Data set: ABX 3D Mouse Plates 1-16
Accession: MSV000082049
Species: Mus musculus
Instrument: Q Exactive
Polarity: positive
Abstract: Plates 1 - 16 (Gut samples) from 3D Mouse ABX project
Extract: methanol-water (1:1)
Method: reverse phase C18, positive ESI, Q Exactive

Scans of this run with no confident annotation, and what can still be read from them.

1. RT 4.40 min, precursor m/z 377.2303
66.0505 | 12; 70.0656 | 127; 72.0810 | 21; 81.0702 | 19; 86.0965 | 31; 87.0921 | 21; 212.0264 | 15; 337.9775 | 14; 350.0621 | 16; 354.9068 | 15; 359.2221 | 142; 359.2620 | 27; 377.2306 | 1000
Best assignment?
Fragments with one fitting formula: 87.0921 C4H11N2+, 86.0965 C5H12N+, 81.0702 C6H9+, 72.0810 C4H10N+, 70.0656 C4H8N+. Formula: undetermined. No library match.

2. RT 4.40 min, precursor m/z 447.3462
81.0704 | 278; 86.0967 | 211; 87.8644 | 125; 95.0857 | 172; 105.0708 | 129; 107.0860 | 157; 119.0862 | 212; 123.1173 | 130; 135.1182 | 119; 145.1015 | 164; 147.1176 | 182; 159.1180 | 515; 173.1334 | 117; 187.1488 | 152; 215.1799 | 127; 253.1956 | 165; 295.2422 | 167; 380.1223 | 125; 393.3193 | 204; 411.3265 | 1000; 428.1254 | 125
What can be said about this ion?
Neutral losses: 2 H2O to 411.3265. Fragments with one fitting formula: 147.1176 C11H15+, 145.1015 C11H13+, 123.1173 C9H15+, 119.0862 C9H11+, 107.0860 C8H11+, 95.0857 C7H11+, 86.0967 C5H12N+, 81.0704 C6H9+. Formula: undetermined. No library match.

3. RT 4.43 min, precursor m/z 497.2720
70.0655 | 22 C4H8N+; 75.9044 | 13; 84.0443 | 18 C4H6NO+; 86.0966 | 97 C5H12N+; 93.9062 | 17; 95.0859 | 17 C7H11+; 120.0808 | 14 C8H10N+; 126.0221 | 104; 145.1008 | 22 C11H13+; 184.0744 | 18 C10H8N4+•; 201.1633 | 16 C15H21+; 234.1713 | 17; 273.0617 | 16 C12H9N4O4+; 292.0222 | 21; 407.4445 | 16; 411.3422 | 20; 497.2736 | 1000 C22H37N6O7+ (precursor)
Best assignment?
Tentative composition C22H37N6O7+. This spectrum alone may not be enough to confirm it.
Chance of each structure for C22H36N6O7 [M+H]+: CCC(C)C(NC(=O)C1CCCN1C(=O)CN)C(=O)N1CCCC1C(=O)NC(CC(N)=O)C(=O)O 0.10 | not listed 0.90
